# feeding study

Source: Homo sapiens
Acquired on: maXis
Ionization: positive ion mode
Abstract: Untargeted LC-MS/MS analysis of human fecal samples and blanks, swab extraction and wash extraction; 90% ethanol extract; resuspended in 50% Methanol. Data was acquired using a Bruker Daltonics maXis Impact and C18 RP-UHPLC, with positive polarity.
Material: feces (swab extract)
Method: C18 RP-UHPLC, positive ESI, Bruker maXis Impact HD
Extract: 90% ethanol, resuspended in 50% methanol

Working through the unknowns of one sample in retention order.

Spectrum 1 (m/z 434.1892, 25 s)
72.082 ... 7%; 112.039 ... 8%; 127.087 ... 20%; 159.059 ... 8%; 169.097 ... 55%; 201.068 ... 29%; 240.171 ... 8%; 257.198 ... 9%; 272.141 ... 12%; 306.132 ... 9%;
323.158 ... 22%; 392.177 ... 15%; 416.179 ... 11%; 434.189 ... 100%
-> C17H32N5O4S2+; most likely C17H31N5O4S2 as [M+H]+. No structure assigned. A better scan would help confirm this.
Peak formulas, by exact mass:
434.189: C17H32N5O4S2+ precursor
416.179: C17H30N5O3S2+
392.177: C15H30N5O3S2+
323.158: C12H27N4O2S2+
306.132: C12H24N3O2S2+
257.198: C12H25N4O2+
240.171: C12H22N3O2+
169.097: C8H13N2O2+
159.059: C6H11N2OS+
127.087: C6H11N2O+
112.039: C5H6NO2+
72.082: C4H10N+

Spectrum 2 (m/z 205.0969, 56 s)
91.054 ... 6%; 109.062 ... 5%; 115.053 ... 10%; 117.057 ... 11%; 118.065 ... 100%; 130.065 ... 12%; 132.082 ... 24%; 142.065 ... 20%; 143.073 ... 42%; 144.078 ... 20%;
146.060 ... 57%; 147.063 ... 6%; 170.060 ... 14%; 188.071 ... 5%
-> Likely Tryptophan, NC(Cc1c[nH]c2ccccc12)C(=O)O (C11H12N2O2, [M+H]+). Likely class: Indoles and derivatives.
Peak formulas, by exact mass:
188.071: C11H10NO2+
170.060: C11H8NO+
146.060: C9H8NO+
142.065: C10H8N+
132.082: C9H10N+ (piece *Cc1c[nH]c2ccccc12)
130.065: C9H8N+ indolylmethyl (quinolinium)
118.065: C8H8N+ (piece *c1c[nH]c2ccccc12)
115.053: C9H7+
91.054: C7H7+
Possible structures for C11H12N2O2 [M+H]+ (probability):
Tryptophan, NC(Cc1c[nH]c2ccccc12)C(=O)O, p=0.71
not listed, p=0.29

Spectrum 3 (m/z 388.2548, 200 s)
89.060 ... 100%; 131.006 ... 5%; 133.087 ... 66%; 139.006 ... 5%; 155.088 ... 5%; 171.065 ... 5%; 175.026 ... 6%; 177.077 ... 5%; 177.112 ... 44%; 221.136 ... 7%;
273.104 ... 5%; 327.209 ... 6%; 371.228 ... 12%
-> Likely Octaethylene glycol, OCCOCCOCCOCCOCCOCCOCCOCCO (C16H34O9, [M+NH4]+). Likely class: Organooxygen compounds.
Peak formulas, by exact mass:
371.228: C16H35O9+
177.112: C8H17O4+ (piece *CCOCCOCCOCCO)
177.077: C7H13O5+
171.065: C8H11O4+
133.087: C6H13O3+ (piece *CCOCCOCCO)
89.060: C4H9O2+ (piece *CCOCCO)
Possible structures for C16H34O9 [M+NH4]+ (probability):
Octaethylene glycol, OCCOCCOCCOCCOCCOCCOCCOCCO, p=0.88
not listed, p=0.12

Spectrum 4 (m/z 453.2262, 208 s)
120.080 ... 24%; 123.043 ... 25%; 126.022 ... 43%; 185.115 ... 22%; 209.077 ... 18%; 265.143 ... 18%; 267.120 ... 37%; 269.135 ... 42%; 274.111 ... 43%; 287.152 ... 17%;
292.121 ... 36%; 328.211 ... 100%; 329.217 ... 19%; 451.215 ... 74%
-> C19H37N2O8S+; most likely C19H36N2O8S as [M+H]+. No structure assigned. A better scan would help confirm this.
Peak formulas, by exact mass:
328.211: C17H30NO5+
292.121: C12H22NO5S+
274.111: C12H20NO4S+
267.120: C9H19N2O7+
185.115: C10H17O3+
126.022: C2H8NO3S+
120.080: C8H10N+
Possible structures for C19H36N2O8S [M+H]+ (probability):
C[N+](C)(C)CC(CC(=O)[O-])OC(=O)CCCCCCCCC(=O)NCCS(=O)(=O)O (in silico), p=0.15
not listed, p=0.85

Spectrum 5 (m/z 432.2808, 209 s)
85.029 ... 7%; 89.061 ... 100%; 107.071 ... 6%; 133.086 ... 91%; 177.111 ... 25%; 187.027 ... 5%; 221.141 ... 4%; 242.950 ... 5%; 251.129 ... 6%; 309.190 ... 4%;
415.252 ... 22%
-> Likely Nonaethylene glycol, OCCOCCOCCOCCOCCOCCOCCOCCOCCO (C18H38O10, [M+NH4]+). Likely class: Organooxygen compounds.
Peak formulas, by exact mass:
415.252: C18H39O10+
177.111: C8H17O4+ (piece *CCOCCOCCOCCO)
133.086: C6H13O3+ (piece *CCOCCOCCO)
107.071: C4H11O3+ (piece *OCCOCCO)
89.061: C4H9O2+ (piece *CCOCCO)
85.029: C4H5O2+
Possible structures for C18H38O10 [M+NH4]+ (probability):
Nonaethylene glycol, OCCOCCOCCOCCOCCOCCOCCOCCOCCO, p=0.86
not listed, p=0.14

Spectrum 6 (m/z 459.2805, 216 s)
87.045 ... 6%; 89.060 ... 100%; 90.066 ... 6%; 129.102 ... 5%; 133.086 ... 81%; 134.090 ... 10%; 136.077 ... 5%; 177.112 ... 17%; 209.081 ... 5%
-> Likely decaethylene glycol, OCCOCCOCCOCCOCCOCCOCCOCCOCCOCCO (C20H42O11, [M+H]+). Likely class: Organooxygen compounds.
Peak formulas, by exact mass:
177.112: C8H17O4+ (piece *CCOCCOCCOCCO)
133.086: C6H13O3+ (piece *CCOCCOCCO)
89.060: C4H9O2+ (piece *CCOCCO)
87.045: C4H7O2+
Possible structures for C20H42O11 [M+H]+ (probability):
decaethylene glycol, OCCOCCOCCOCCOCCOCCOCCOCCOCCOCCO, p=0.89
not listed, p=0.11

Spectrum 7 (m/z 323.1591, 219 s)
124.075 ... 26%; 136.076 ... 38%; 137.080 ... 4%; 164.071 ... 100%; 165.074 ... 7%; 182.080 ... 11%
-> Best ion formula, uncertain: C16H23N2O5+.
Peak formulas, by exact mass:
182.080: C9H12NO3+
164.071: C9H10NO2+
136.076: C8H10NO+
124.075: C7H10NO+

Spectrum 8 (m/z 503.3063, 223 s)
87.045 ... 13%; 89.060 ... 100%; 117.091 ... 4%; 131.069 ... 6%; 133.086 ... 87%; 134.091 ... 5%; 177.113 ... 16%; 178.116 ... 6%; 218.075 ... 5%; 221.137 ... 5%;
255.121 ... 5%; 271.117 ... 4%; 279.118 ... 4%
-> Likely undecaethylene glycol, OCCOCCOCCOCCOCCOCCOCCOCCOCCOCCOCCO (C22H46O12, [M+H]+). Likely class: Organooxygen compounds.
Peak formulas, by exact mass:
271.117: C13H19O6+
255.121: C13H19O5+
221.137: C10H21O5+ (piece *CCOCCOCCOCCOCCO)
177.113: C8H17O4+ (piece *CCOCCOCCOCCO)
133.086: C6H13O3+ (piece *CCOCCOCCO)
131.069: C6H11O3+
117.091: C6H13O2+
89.060: C4H9O2+ (piece *CCOCCO)
87.045: C4H7O2+
Possible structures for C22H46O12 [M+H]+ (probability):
undecaethylene glycol, OCCOCCOCCOCCOCCOCCOCCOCCOCCOCCOCCO, p=0.83
not listed, p=0.17

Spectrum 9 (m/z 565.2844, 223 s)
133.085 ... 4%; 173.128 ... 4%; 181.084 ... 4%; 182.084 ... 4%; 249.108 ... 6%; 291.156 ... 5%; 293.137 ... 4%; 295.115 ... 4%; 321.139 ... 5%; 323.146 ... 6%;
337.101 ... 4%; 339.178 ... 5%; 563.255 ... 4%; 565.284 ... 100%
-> Best ion formula, uncertain: C24H46NaO13+. Another ion of the same compound would help confirm this.
Peak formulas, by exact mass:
565.284: C24H46NaO13+ precursor
339.178: C16H28NaO6+
133.085: C6H13O3+

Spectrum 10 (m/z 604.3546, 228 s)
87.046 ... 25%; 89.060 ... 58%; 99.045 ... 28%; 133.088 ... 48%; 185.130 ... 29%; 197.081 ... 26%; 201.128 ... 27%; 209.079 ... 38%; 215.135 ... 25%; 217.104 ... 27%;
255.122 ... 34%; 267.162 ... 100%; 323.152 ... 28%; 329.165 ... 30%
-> The ion is C26H54NO14+. A better scan would help confirm this.
Peak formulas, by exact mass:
255.122: C13H19O5+
217.104: C10H17O5+
201.128: C14H17O+
99.045: C5H7O2+
89.060: C4H9O2+

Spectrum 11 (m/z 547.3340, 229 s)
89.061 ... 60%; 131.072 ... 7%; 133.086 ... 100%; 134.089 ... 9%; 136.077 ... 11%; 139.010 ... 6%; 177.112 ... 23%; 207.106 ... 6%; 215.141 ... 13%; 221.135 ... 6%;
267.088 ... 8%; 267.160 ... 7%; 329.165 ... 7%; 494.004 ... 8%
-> Tentatively dodecaethylene glycol, OCCOCCOCCOCCOCCOCCOCCOCCOCCOCCOCCOCCO (C24H50O13, [M+H]+). Likely class: Organooxygen compounds.
Peak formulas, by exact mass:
267.160: C15H23O4+
267.088: C13H15O6+
215.141: C15H19O+
177.112: C8H17O4+
133.086: C6H13O3+
131.072: C6H11O3+
89.061: C4H9O2+
Possible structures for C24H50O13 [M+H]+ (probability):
dodecaethylene glycol, OCCOCCOCCOCCOCCOCCOCCOCCOCCOCCOCCOCCO, p=0.70
OCCOCCOCCOCCOCCOCCCCOCCOCCOCCOCCOCCOO, p=0.04
not listed, p=0.26

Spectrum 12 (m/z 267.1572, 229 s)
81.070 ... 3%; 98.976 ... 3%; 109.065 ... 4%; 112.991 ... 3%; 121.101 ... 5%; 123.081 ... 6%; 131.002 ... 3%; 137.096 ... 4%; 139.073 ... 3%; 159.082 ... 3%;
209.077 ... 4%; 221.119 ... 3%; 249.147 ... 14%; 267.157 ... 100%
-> Best ion formula, uncertain: C15H23O4+. A better scan would help confirm this.
Peak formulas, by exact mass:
267.157: C15H23O4+ precursor
249.147: C15H21O3+
221.119: C13H17O3+
139.073: C8H11O2+
137.096: C9H13O+
121.101: C9H13+
109.065: C7H9O+
81.070: C6H9+

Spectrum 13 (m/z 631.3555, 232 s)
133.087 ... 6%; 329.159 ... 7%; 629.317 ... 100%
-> Best ion formula, uncertain: C28H55O15+. A better scan would help confirm this. Some main peaks are unassigned, so the spectrum may be mixed.

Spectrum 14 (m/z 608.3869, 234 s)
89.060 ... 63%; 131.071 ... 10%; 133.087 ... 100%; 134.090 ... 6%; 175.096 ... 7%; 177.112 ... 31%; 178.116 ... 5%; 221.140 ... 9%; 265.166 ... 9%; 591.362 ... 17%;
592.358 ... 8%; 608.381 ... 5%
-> Likely HO-PEG13-OH, OCCOCCOCCOCCOCCOCCOCCOCCOCCOCCOCCOCCOCCO (C26H54O14, [M+NH4]+). Likely class: Organooxygen compounds.
Peak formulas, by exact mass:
608.381: C26H58NO14+ precursor
592.358: C25H54NO14+
591.362: C26H55O14+
265.166: C12H25O6+ (piece *CCOCCOCCOCCOCCOCCO)
177.112: C8H17O4+ (piece *CCOCCOCCOCCO)
175.096: C8H15O4+
133.087: C6H13O3+ (piece *CCOCCOCCO)
131.071: C6H11O3+
89.060: C4H9O2+ (piece *CCOCCO)
Possible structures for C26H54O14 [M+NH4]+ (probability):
HO-PEG13-OH, OCCOCCOCCOCCOCCOCCOCCOCCOCCOCCOCCOCCOCCO, p=0.83
not listed, p=0.17

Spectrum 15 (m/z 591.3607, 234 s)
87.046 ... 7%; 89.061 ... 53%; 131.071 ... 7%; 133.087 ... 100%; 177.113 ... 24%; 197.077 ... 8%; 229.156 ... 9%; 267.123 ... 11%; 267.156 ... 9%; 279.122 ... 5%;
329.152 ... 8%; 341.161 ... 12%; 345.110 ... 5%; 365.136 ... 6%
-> Likely HO-PEG13-OH, OCCOCCOCCOCCOCCOCCOCCOCCOCCOCCOCCOCCOCCO (C26H54O14, [M+H]+). Likely class: Organooxygen compounds.
Peak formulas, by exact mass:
279.122: C15H19O5+
267.156: C15H23O4+
267.123: C14H19O5+
229.156: C16H21O+
177.113: C8H17O4+ (piece *CCOCCOCCOCCO)
133.087: C6H13O3+ (piece *CCOCCOCCO)
131.071: C6H11O3+
89.061: C4H9O2+ (piece *CCOCCO)
87.046: C4H7O2+
Possible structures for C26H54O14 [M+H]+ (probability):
HO-PEG13-OH, OCCOCCOCCOCCOCCOCCOCCOCCOCCOCCOCCOCCOCCO, p=0.80
not listed, p=0.20

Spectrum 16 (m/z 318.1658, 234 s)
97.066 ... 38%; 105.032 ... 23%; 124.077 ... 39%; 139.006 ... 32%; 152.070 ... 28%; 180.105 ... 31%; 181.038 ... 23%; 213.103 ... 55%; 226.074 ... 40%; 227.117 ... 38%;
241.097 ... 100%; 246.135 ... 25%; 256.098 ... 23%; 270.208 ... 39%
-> Best ion formula, uncertain: C16H25NNaO4+. Another ion of the same compound would help confirm this. Some main peaks are unassigned, so the spectrum may be mixed.

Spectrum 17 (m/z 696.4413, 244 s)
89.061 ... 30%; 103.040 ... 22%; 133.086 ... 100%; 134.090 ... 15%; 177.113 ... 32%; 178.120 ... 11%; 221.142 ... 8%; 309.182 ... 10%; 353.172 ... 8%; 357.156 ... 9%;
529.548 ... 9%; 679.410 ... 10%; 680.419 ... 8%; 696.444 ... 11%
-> Likely HO-PEG15-OH, OCCOCCOCCOCCOCCOCCOCCOCCOCCOCCOCCOCCOCCOCCOCCO (C30H62O16, [M+NH4]+).
Peak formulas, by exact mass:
696.444: C30H66NO16+ precursor
679.410: C30H63O16+
357.156: C17H25O8+
353.172: C22H25O4+
309.182: C21H25O2+
177.113: C8H17O4+ (piece *CCOCCOCCOCCO)
133.086: C6H13O3+ (piece *CCOCCOCCO)
103.040: C4H7O3+
89.061: C4H9O2+ (piece *CCOCCO)
Possible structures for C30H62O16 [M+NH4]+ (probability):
HO-PEG15-OH, OCCOCCOCCOCCOCCOCCOCCOCCOCCOCCOCCOCCOCCOCCOCCO, p=0.74
not listed, p=0.26

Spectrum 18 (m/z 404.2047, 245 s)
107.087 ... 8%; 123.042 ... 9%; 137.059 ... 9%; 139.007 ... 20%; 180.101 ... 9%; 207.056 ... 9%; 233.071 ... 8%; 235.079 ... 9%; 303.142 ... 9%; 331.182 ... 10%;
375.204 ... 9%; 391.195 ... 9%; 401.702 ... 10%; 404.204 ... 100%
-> Best ion formula, uncertain: C20H31NNaO6+. Another ion of the same compound would help confirm this.
Peak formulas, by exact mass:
404.204: C20H31NNaO6+ precursor
107.087: C8H11+

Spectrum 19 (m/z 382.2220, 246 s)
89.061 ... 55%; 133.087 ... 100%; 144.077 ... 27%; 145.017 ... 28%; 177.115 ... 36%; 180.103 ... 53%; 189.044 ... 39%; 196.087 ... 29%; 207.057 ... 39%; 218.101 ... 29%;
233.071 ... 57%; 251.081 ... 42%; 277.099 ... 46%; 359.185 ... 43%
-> Best ion formula, uncertain: C20H32NO6+. A better scan would help confirm this.
Peak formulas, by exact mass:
218.101: C9H16NO5+
180.103: C10H14NO2+
133.087: C6H13O3+
89.061: C4H9O2+
Possible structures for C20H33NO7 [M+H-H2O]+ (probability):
candoxatrilat, COCCOCC(CC1(C(=O)NC2CCC(C(=O)O)CC2)CCCC1)C(=O)O, p=0.11
not listed, p=0.89

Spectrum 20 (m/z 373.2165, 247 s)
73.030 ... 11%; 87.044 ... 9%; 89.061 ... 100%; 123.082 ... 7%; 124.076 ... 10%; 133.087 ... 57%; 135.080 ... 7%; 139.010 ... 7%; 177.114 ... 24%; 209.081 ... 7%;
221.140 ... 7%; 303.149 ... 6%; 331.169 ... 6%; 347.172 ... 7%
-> Likely magnesium adduct ion: MgC17H35NO4S+.

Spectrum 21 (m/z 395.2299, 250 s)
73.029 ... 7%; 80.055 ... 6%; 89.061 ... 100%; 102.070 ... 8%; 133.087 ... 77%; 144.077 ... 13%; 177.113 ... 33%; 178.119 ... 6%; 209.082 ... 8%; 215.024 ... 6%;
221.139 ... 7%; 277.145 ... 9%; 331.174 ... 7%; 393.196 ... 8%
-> Likely magnesium adduct ion: MgC18H33N3O5+.

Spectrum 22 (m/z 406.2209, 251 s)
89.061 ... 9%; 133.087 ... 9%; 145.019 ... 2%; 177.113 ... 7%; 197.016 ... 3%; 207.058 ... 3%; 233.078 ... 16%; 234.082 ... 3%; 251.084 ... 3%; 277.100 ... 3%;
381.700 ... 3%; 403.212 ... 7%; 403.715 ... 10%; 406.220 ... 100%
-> Best ion formula, uncertain: C22H32NO6+. Another ion of the same compound would help confirm this.

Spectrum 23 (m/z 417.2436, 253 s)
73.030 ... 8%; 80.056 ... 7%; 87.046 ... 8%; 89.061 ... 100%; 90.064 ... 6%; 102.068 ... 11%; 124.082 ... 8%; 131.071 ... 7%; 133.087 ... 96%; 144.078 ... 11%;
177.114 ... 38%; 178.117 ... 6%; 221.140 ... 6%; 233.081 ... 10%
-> Likely magnesium adduct ion: MgC13H37N4O9+.

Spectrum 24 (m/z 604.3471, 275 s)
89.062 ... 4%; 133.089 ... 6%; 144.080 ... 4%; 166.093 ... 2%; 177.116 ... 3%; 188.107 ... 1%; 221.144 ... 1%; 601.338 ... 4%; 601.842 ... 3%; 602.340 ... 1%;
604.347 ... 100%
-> Best ion formula, uncertain: C31H51NNaO9+. Another ion of the same compound would help confirm this.

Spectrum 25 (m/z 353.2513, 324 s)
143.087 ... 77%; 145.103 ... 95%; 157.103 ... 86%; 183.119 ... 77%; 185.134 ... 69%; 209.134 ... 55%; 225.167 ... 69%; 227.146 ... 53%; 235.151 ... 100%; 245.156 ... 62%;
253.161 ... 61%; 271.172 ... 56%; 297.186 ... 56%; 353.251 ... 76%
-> The ion is C24H33O2+.

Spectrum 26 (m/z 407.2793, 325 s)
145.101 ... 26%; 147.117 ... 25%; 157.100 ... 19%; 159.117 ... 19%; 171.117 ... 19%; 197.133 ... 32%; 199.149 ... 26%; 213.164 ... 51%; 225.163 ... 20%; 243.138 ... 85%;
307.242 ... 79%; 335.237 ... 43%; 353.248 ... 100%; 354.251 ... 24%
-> Tentatively 3-alpha-7-beta-12-keto, CC(CCC(=O)O)C1CCC2C3C(O)CC4CC(O)CCC4(C)C3CC(=O)C12C (C24H38O5, [M+H]+). Likely class: Steroids and steroid derivatives.
Peak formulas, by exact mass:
353.248: C24H33O2+
335.237: C24H31O+
307.242: C23H31+
213.164: C16H21+
199.149: C15H19+
197.133: C15H17+
171.117: C13H15+
159.117: C12H15+
157.100: C12H13+
147.117: C11H15+
145.101: C11H13+
Possible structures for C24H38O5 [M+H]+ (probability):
3-alpha-7-beta-12-keto, CC(CCC(=O)O)C1CCC2C3C(O)CC4CC(O)CCC4(C)C3CC(=O)C12C, p=0.67
CC(CCC(=O)O)C1CC(=O)C2C3CCC4CC(O)CCC4(C)C3CC(O)C12C, p=0.05
not listed, p=0.28

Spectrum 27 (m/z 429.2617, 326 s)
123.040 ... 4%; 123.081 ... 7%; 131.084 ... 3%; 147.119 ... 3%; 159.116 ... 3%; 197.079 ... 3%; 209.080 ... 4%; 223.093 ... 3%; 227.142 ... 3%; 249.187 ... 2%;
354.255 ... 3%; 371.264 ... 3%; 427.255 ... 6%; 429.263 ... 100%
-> C24H38NaO5+; most likely C24H38O5 as [M+Na]+. No structure assigned. Likely class: Steroids and steroid derivatives. A better scan would help confirm this.
Peak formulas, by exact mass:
429.263: C24H38NaO5+ precursor
249.187: C16H25O2+
223.093: C10H16NaO4+
Possible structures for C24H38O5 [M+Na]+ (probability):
3beta,7alpha,12alpha-Trihydroxychol-5-en-24-oic Acid, CC(CCC(=O)O)C1CCC2C3C(O)C=C4CC(O)CCC4(C)C3CC(O)C12C, p=0.30
CC(CCC(=O)O)C1CCC2C3C(O)CC4CC(O)CCC4(C)C3C(=O)CC12C, p=0.03
not listed, p=0.67

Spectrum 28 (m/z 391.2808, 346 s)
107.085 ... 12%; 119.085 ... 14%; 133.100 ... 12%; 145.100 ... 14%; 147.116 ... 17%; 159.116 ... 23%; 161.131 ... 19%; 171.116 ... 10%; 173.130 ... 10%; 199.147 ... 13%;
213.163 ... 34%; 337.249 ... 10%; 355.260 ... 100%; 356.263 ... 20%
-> [M+H]+ of C24H38O4; probably 12-Ketolithocholic acid, CC(CCC(=O)O)C1CCC2C3CCC4CC(O)CCC4(C)C3CC(=O)C12C or a near isomer. Likely class: Steroids and steroid derivatives. A better scan would help confirm this.
Peak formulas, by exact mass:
355.260: C24H35O2+
337.249: C24H33O+
213.163: C16H21+
199.147: C15H19+
173.130: C13H17+
171.116: C13H15+
161.131: C12H17+
159.116: C12H15+
147.116: C11H15+
145.100: C11H13+
133.100: C10H13+
119.085: C9H11+
107.085: C8H11+
Possible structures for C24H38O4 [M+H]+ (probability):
12-Ketolithocholic acid, CC(CCC(=O)O)C1CCC2C3CCC4CC(O)CCC4(C)C3CC(=O)C12C, p=0.46
7beta-Hydroxy-12-oxo-5beta-cholan-24-oic Acid, CC(CCC(=O)O)C1CCC2C3C(O)CC4CCCCC4(C)C3CC(=O)C12C, p=0.04
not listed, p=0.50

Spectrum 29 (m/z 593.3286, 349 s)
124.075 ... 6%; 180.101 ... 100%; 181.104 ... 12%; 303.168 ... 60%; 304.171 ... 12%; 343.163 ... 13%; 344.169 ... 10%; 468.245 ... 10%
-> Tentatively Urobilinogen, CCC1=C(C)C(Cc2[nH]c(Cc3[nH]c(CC4NC(=O)C(C)=C4CC)c(C)c3CCC(=O)O)c(CCC(=O)O)c2C)NC1=O (C33H44N4O6, [M+H]+). Likely class: Tetrapyrroles and derivatives. A better scan would help confirm this.
Peak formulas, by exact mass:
468.245: C26H34N3O5+
180.101: C10H14NO2+
124.075: C7H10NO+
Possible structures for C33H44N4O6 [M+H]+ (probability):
Urobilinogen, CCC1=C(C)C(Cc2[nH]c(Cc3[nH]c(CC4NC(=O)C(C)=C4CC)c(C)c3CCC(=O)O)c(CCC(=O)O)c2C)NC1=O, p=0.61
CCC1=C(C)C(Cc2[nH]c(Cc3[nH]c(CC4NC(=O)C(CC)=C4C)c(C)c3CCC(=O)O)c(CCC(=O)O)c2C)NC1=O, p=0.05
not listed, p=0.34
